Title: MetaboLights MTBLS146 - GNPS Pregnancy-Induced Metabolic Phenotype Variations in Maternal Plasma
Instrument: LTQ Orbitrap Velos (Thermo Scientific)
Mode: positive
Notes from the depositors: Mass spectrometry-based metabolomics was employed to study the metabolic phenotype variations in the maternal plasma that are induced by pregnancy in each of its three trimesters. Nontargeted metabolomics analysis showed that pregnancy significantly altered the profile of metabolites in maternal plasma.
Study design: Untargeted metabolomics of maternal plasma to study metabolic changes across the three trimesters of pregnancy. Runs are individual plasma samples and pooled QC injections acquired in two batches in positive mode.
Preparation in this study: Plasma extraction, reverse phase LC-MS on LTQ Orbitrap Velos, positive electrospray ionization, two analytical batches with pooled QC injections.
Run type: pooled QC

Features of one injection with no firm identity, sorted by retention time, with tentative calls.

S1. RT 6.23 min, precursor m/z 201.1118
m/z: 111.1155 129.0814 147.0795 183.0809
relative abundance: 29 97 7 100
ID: Best ion formula, uncertain: C10H17O4+. This scan alone may not settle the call. Much of the strong signal is not assigned to this ion.

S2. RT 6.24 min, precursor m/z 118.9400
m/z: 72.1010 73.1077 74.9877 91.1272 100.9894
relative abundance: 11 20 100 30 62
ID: Reads as inorganic or metal-containing ion. This scan alone may not settle the call. Estimated probability 0.78.

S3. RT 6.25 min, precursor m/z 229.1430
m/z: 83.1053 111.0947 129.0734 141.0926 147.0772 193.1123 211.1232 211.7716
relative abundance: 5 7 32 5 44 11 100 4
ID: Best ion formula, uncertain: C12H21O4+. This scan alone may not settle the call. Much of the strong signal is not assigned to this ion.
